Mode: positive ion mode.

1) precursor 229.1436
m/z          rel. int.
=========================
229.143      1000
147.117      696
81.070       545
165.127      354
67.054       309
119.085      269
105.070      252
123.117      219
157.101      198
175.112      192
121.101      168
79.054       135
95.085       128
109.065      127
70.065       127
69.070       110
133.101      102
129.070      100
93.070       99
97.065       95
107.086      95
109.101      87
Mass differences fit 3 H2O to 175.112, CH2O2 + H2O to 165.127. Fragments with one fitting formula: 165.127 C11H17O+, 157.101 C12H13+, 123.117 C9H15+, 121.101 C9H13+, 109.101 C8H13+, 109.065 C7H9O+, 107.086 C8H11+, 97.065 C6H9O+, 95.085 C7H11+, 93.070 C7H9+, 81.070 C6H9+, 79.054 C6H7+, 70.065 C4H8N+, 69.070 C5H9+, 67.054 C5H7+. Often a marker: 70.065 (proline immonium); isomers are possible. RT = 273 s

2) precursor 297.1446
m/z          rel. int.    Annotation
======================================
297.145      1000         precursor
84.081       694          C5H10N+
126.055      342          C6H8NO2+ (loss of C8H13NO3)
130.086      211          C6H12NO2+ (loss of C8H9NO3)
70.065       175          C4H8N+
192.102      174          C11H14NO2+ (loss of C3H7NO3)
255.134      137          C12H19N2O4+ (loss of C2H2O)
154.123      114          C9H16NO+ (loss of C5H5NO4)
150.092      97           C9H12NO+ (loss of C5H9NO4)
86.096       70           C5H12N+
95.085       63           C7H11+
182.117      62           C10H16NO2+ (loss of C4H5NO3)
67.054       60           C5H7+
57.070       57           C4H9+
92.008       55
195.113      53           C10H15N2O2+ (loss of C4H6O3)
234.857      50
55.054       49           C4H7+
85.065       49           C5H9O+
78.924       42
Best ion formula, uncertain: C14H21N2O5+. RT = 268 s

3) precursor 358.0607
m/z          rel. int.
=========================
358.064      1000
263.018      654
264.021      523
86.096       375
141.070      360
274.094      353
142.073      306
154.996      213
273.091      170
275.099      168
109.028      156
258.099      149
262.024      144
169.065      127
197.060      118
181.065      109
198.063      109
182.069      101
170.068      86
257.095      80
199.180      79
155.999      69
Likely metal adduct ion. RT = 262 s

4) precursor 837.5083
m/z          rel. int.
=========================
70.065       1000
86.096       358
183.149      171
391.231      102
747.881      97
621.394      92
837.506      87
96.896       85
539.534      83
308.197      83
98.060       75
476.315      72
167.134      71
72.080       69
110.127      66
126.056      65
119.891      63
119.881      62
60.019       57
Fragments with one fitting formula: 98.060 C5H8NO+, 86.096 C5H12N+, 72.080 C4H10N+, 70.065 C4H8N+. Often a marker: 86.096 (leucine or isoleucine immonium), 70.065 (proline immonium); isomers are possible. RT = 267 s

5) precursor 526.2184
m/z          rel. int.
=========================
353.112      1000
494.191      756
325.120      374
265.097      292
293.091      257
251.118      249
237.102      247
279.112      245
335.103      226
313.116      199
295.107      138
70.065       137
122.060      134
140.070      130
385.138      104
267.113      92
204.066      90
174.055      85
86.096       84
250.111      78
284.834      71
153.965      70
Formula candidates: C27H32N3O8+ (93% of fragment height). Mass differences fit CH4O to 494.191. Fragments with one fitting formula: 140.070 C7H10NO2+, 122.060 C7H8NO+, 86.096 C5H12N+, 70.065 C4H8N+. RT = 265 s

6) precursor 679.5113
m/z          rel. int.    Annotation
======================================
114.091      1000         C6H12NO+
679.510      862          precursor
96.081       346          C6H10N+
209.165      294          C12H21N2O+
113.107      151          C6H13N2+
661.500      146          C36H65N6O5+ (loss of H2O)
228.159      141          C12H22NO3+
69.070       120          C5H9+
322.249      119          C18H32N3O2+
226.192      92           C12H24N3O+
227.175      78           C12H23N2O2+
79.054       48           C6H7+
341.242      45
435.333      45           C24H43N4O3+
339.275      37
548.417      37
452.359      36
97.064       34
86.096       33
340.259      30
210.149      28
70.065       27
Likely O=C1CCCCCNC(=O)CCCCCNC(=O)CCCCCNC(=O)CCCCCNC(=O)CCCCCNC(=O)CCCCCN1 (C36H66N6O6, [M+H]+). RT = 268 s.
Possible structures for C36H66N6O6 [M+H]+ (probability): O=C1CCCCCNC(=O)CCCCCNC(=O)CCCCCNC(=O)CCCCCNC(=O)CCCCCNC(=O)CCCCCN1 (74%) | something else (26%)

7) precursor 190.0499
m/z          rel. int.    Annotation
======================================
162.055      1000         C9H8NO2+ (loss of CO)
190.050      623          precursor
149.023      153          C8H5O3+ (loss of C2H3N)
116.049      130          C8H6N+ (loss of C2H2O3)
144.044      92           C9H6NO+ (loss of CH2O2)
166.941      33
96.095       30
111.899      30
117.062      29
126.911      29
73.065       29
106.845      26
Likely Kynurenic acid, O=C(O)c1cc(=O)c2ccccc2[nH]1 (C10H7NO3, [M+H]+). Class: Quinolines and derivatives. RT = 271 s.
Possible structures for C10H7NO3 [M+H]+ (probability): Kynurenic acid, O=C(O)c1cc(=O)c2ccccc2[nH]1 (77%) | 8-hydroxy-2-quinolinecarboxylic acid, O=C(O)c1ccc2cccc(O)c2n1 (5%) | something else (18%)

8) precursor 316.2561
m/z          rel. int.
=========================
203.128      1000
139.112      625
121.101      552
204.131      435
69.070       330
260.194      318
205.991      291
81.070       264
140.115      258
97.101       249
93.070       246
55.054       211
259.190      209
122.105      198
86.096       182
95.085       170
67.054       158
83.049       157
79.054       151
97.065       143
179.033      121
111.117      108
Mass differences fit C4H8 to 260.194. Fragments with one fitting formula: 111.117 C8H15+, 97.101 C7H13+, 97.065 C6H9O+, 95.085 C7H11+, 93.070 C7H9+, 86.096 C5H12N+, 83.049 C5H7O+, 81.070 C6H9+, 79.054 C6H7+, 69.070 C5H9+, 67.054 C5H7+, 55.054 C4H7+. Often a marker: 86.096 (leucine or isoleucine immonium); isomers are possible. RT = 262 s

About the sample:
Source: Mus musculus
Instrument: Q Exactive
Material: feces
Genotype: Baat knockout
Extract: 70% methanol
Title: BAAT knockout mouse metabolome
MassIVE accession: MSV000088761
